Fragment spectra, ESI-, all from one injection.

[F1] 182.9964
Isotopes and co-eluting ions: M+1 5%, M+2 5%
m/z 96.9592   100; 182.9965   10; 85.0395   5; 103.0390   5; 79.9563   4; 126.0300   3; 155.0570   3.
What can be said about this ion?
C4H7O6S-; most likely C4H8O6S as [M-H]-. No structure assigned. Estimated probability 0.73. tR 1.8 min. CE 57.
Candidates for C4H8O6S [M-H]-, with the chance of each: 3-Sulfooxybutanoic acid, CC(CC(=O)O)OS(=O)(=O)O 11% | dioxolan-4-ylmethyl hydrogen sulfate, O=S(=O)(O)OCC1COOC1 5% | none of these 84%
Fragment ions: 96.9592 HO4S- (loss of C4H6O2) | 103.0390 C4H7O3- (loss of SO3) | 182.9965 C4H7O6S- (precursor)

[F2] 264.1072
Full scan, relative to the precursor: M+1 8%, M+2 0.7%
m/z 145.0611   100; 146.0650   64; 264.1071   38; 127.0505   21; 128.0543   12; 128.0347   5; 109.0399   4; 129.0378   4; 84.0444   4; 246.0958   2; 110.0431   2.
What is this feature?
Ion formula probably C11H14N5O3-. This ion alone may not settle the call. Estimated probability 0.87. tR 1.9 min. CE 57.
Fragment ions: 109.0399 C5H5N2O- (loss of C6H9N3O2) | 127.0505 C5H7N2O2- (loss of C6H7N3O) | 128.0347 C5H6NO3- (loss of C6H8N4) | 145.0611 C5H9N2O3- (loss of C6H5N3) | 264.1071 C11H14N5O3- (precursor)

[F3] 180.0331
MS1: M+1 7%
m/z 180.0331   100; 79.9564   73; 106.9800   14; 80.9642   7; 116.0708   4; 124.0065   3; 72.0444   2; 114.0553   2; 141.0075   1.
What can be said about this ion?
Reads as inorganic or metal-containing ion. Estimated probability 0.80. tR 1.9 min. CE 57.

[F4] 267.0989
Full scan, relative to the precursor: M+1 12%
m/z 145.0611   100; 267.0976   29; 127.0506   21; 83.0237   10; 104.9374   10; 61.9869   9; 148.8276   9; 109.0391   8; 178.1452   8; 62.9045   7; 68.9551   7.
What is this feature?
Formula candidates: C12H15N2O5-, score 0.86. If right, neutral C12H16N2O5, [M-H]-. If C12H15N2O5-: fragment formulas: 145.0611 C5H9N2O3-, 127.0506 C5H7N2O2-, 109.0391 C5H5N2O-, 83.0237 C3H3N2O-. tR 1.9 min. CE 57.

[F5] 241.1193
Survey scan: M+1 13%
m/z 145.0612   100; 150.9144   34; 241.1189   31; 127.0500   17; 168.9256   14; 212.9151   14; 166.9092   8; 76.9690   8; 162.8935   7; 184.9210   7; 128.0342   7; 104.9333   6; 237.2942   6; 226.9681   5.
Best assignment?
C11H17N2O4-; most likely C11H18N2O4 as [M-H]-. No structure assigned. Class: Carboxylic acids and derivatives. This scan alone may not settle the call. Estimated probability 0.93. tR 1.9 min. CE 57.
Candidates for C11H18N2O4 [M-H]-, with the chance of each: CCC=CCC(=O)NC(CCC(N)=O)C(=O)O (in silico) 11% | none of these 89%
Fragment ions: 127.0500 C5H7N2O2- (loss of C6H10O2) | 128.0342 C5H6NO3- (loss of C6H11NO) | 145.0612 C5H9N2O3- (loss of C6H8O) | 241.1189 C11H17N2O4- (precursor)

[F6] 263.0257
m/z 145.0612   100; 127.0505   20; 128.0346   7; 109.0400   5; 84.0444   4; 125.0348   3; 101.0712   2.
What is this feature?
Formula candidates: C8H12N2O4PS-, score 0.09. tR 1.9 min. CE 57.

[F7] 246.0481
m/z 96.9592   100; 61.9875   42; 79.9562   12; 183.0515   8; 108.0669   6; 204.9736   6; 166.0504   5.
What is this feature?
Reads as inorganic or metal-containing ion. Estimated probability 0.65. The spectrum may be mixed. tR 1.9 min. CE 57.

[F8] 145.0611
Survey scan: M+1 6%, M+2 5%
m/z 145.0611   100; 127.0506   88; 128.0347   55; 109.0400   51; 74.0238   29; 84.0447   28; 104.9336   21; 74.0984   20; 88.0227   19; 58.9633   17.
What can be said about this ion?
[M-H]- of C5H10N2O3, probably Glutamine, NC(=O)CCC(N)C(=O)O. Class: Carboxylic acids and derivatives. Estimated probability 0.84. tR 1.9 min. CE 57.
Candidates for C5H10N2O3 [M-H]-, with the chance of each: Glutamine, NC(=O)CCC(N)C(=O)O 84% | none of these 16%
Fragment ions: 74.0238 C2H4NO2- glycinate | 84.0447 C4H6NO- (loss of CH3NO2) | 109.0400 C5H5N2O- (loss of 2 H2O) | 127.0506 C5H7N2O2- (loss of H2O) | 128.0347 C5H6NO3- (loss of NH3) | 145.0611 C5H9N2O3- (precursor)

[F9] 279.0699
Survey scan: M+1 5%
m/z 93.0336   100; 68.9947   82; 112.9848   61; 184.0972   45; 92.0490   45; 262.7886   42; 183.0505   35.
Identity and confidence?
[M+CF3COO]- of C6H14O5; best candidate, uncertain: Fucitol, CC(O)C(O)C(O)C(O)CO. Class: Organooxygen compounds. This ion alone may not settle the call. Estimated probability 0.67. tR 1.8 min. CE 57.
Fragment ions: 68.9947 CF3- | 112.9848 C2F3O2- (loss of C6H14O5) | 183.0505 C5H11O7- (loss of C3H3F3)

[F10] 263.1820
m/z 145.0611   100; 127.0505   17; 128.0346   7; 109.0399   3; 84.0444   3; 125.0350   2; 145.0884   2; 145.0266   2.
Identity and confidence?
Unassigned. The spectrum may be mixed. tR 1.9 min. CE 57.

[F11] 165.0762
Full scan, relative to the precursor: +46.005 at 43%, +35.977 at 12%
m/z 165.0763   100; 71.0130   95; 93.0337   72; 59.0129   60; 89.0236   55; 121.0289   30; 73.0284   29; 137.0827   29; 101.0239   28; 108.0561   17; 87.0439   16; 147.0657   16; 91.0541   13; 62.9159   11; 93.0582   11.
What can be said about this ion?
[M-H]- of C6H14O5; best candidate, uncertain: Fucitol, CC(O)C(O)C(O)C(O)CO. Class: Organooxygen compounds. Estimated probability 0.69. tR 1.8 min. CE 57.
Candidates for C6H14O5 [M-H]-, with the chance of each: Fucitol, CC(O)C(O)C(O)C(O)CO 69% | none of these 31%
Fragment ions: 59.0129 C2H3O2- (loss of C4H10O3) | 71.0130 C3H3O2- (loss of C3H10O3) | 73.0284 C3H5O2- (loss of C3H8O3) | 87.0439 C4H7O2- (loss of C2H6O3) | 89.0236 C3H5O3- (loss of C3H8O2) | 93.0337 C6H5O- (loss of H8O4) | 101.0239 C4H5O3- (loss of C2H8O2) | 147.0657 C6H11O4- (loss of H2O) | 165.0763 C6H13O5- (precursor)

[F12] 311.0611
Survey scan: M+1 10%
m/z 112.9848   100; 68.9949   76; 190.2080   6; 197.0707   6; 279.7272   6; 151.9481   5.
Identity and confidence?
[M+CF3COO]- of C7H10N4O3, probably 5-Acetylamino-6-amino-3-methyluracil, CC(=O)Nc1c(N)[nH]c(=O)n(C)c1=O. Class: Organonitrogen compounds. This ion alone may not settle the call. Estimated probability 0.75. tR 1.9 min. CE 57.
Fragment ions: 68.9949 CF3- | 112.9848 C2F3O2- (loss of C7H10N4O3)

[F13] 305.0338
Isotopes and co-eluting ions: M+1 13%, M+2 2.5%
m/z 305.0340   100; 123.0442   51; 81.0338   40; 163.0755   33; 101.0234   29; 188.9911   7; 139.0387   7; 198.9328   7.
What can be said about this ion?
[M-H]- of C11H14O8S; a weak lead is O=C(O)CCC(O)Cc1cc(O)cc(OS(=O)(=O)O)c1 or something close to it. Estimated probability 0.51. tR 1.8 min. CE 57.
Candidates for C11H14O8S [M-H]-, with the chance of each: O=C(O)CCC(O)Cc1cc(O)cc(OS(=O)(=O)O)c1 17% | 4-Hydroxy-5-(3',4'-dihydroxyphenyl)-valeric acid 4'-sulfate, O=C(O)CCC(O)Cc1ccc(OS(=O)(=O)O)c(O)c1 4% | none of these 79%
Fragment ions: 81.0338 C5H5O- | 101.0234 C4H5O3- | 123.0442 C7H7O2- (loss of C4H6O6S) | 139.0387 C7H7O3- (loss of C4H6O5S) | 163.0755 C10H11O2- (loss of CH2O6S) | 305.0340 C11H13O8S- (precursor)

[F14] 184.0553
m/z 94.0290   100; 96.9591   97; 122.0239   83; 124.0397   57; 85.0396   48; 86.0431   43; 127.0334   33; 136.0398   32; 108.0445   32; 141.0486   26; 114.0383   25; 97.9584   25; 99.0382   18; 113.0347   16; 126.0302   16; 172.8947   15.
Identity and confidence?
Unassigned. The spectrum may be mixed. tR 1.9 min. CE 57.

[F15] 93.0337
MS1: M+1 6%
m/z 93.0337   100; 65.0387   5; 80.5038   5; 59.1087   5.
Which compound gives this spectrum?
Ion formula probably C6H5O-. May be an in-source fragment. tR 1.8 min. CE 57.

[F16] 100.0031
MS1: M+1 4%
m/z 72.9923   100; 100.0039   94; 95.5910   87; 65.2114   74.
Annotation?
Ion formula probably C3H2NO3-. May be an in-source fragment. tR 1.8 min. CE 57.

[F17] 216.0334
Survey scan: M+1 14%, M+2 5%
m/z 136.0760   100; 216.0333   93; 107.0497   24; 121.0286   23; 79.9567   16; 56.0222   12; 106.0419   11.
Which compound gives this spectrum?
[M-H]- of C8H11NO4S, probably Tyramine O-sulfate, NCCc1ccc(OS(=O)(=O)O)cc1. Class: Organic sulfuric acids and derivatives. Estimated probability 0.71. tR 1.9 min. CE 57.
Candidates for C8H11NO4S [M-H]-, with the chance of each: Tyramine O-sulfate, NCCc1ccc(OS(=O)(=O)O)cc1 71% | m-tyramine sulfate, NCCc1cccc(OS(=O)(=O)O)c1 4% | none of these 25%
Fragment ions: 107.0497 C7H7O- (loss of CH3NO3S) | 121.0286 C7H5O2- (loss of CH5NO2S) | 136.0760 C8H10NO- (piece *Oc1ccc(CCN)cc1) | 216.0333 C8H10NO4S- (precursor)

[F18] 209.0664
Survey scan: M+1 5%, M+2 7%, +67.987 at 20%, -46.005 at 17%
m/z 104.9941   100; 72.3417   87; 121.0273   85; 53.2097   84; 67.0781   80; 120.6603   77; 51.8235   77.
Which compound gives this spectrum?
Ion formula probably C7H13O7-. This ion alone may not settle the call. Some main peaks are unassigned, so the spectrum may be mixed. tR 1.9 min. CE 57.

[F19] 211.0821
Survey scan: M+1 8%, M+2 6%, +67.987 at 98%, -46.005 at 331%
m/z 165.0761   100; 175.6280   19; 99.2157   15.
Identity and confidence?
The ion is C8H11N4O3-. This ion alone may not settle the call. Estimated probability 0.97. tR 1.8 min. CE 57.
Fragment ions: 165.0761 C7H9N4O- (loss of CH2O2)

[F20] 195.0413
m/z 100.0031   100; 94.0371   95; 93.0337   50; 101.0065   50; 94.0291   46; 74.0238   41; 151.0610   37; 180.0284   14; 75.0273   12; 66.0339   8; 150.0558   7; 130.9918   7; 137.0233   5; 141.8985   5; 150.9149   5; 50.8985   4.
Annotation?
Formula candidates: C8H7N2O4-, score 0.86. If right, neutral C8H8N2O4, [M-H]-. If C8H7N2O4-: assigned ions: 137.0233 C7H5O3-, 100.0031 C3H2NO3-, 94.0291 C5H4NO-, 93.0337 C6H5O-, 74.0238 C2H4NO2-, 66.0339 C4H4N-. The spectrum may be mixed. tR 1.8 min. CE 57.

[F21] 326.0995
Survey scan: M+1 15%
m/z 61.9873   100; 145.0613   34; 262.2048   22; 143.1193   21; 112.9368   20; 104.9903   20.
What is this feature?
Formula candidates: C13H16N3O7-, score 0.36. tR 1.9 min. CE 57.

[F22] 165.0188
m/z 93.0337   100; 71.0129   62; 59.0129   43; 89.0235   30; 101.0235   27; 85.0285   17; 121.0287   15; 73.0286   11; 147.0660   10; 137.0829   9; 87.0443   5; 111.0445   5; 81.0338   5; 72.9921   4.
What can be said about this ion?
Ion formula probably C8H5O4-. The spectrum may be mixed. tR 1.8 min. CE 57.

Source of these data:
MS platform: Thermo Q Exactive HF hybrid Orbitrap
Study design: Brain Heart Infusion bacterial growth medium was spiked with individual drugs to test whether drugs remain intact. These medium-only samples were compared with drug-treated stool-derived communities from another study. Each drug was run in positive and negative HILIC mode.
Run type: medium control
Material: bacterial growth medium
Medium: Brain Heart Infusion
Run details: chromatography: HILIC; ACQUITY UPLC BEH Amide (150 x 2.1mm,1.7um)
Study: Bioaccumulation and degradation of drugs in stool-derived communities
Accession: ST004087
